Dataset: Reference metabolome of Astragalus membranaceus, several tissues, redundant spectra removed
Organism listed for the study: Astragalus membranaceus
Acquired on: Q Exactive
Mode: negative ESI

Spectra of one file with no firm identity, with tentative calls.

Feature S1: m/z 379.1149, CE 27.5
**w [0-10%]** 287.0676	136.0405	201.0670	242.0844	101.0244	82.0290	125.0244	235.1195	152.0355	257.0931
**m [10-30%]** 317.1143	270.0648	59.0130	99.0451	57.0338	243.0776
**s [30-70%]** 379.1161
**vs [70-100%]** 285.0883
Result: Ion C17H19N2O8-, likely [M-H]- of C17H20N2O8; structure open. Confidence 0.84.
Peaks:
- 379.1161 precursor
- 317.1143 C16H17N2O5- (loss of CH2O3)
- 287.0676 C14H11N2O5- (loss of C3H8O3)
- 285.0883 C15H13N2O4- (loss of C2H6O4)
- 270.0648 C14H10N2O4-•
- 257.0931 C14H13N2O3-
- 243.0776 C13H11N2O3-
- 201.0670 C11H9N2O2-
- 152.0355 C7H6NO3-
- 136.0405 C7H6NO2-
- 125.0244 C6H5O3-
- 101.0244 C4H5O3-
- 99.0451 C5H7O2-
- 59.0130 C2H3O2-
- 57.0338 C3H5O-

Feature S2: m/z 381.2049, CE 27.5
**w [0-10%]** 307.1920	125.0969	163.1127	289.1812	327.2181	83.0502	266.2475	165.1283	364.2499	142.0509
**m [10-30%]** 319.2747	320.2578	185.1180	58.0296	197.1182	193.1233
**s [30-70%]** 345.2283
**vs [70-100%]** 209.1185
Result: Best ion formula, uncertain: C18H34ClO6-. Confidence 0.62.
Ranked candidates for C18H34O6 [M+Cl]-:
- CCCCCC(O)C(O)C1OC1C(O)CCCCCCCC(=O)O: 0.14
- something else: 0.86
Peaks:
- 345.2283 C18H33O6- (loss of HCl)
- 327.2181 C18H31O5- (loss of H3ClO)
- 209.1185 C12H17O3-
- 197.1182 C11H17O3-
- 193.1233 C12H17O2-
- 185.1180 C10H17O3-
- 163.1127 C11H15O-
- 125.0969 C8H13O-
- 83.0502 C5H7O-

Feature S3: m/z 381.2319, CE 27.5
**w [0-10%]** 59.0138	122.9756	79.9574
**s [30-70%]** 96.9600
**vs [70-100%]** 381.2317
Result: Tentatively 2-(2-tetradecoxyethoxy)ethyl hydrogen sulfate, CCCCCCCCCCCCCCOCCOCCOS(=O)(=O)O or a related isomer (C18H38O6S, [M-H]-). Class: Organic sulfuric acids and derivatives. Confidence 0.59.
Ranked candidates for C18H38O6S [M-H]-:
- 2-(2-tetradecoxyethoxy)ethyl hydrogen sulfate, CCCCCCCCCCCCCCOCCOCCOS(=O)(=O)O: 0.59
- something else: 0.41
Peaks:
- 381.2317 precursor
- 122.9756 C2H3O4S-
- 96.9600 HO4S-
- 59.0138 C2H3O2-
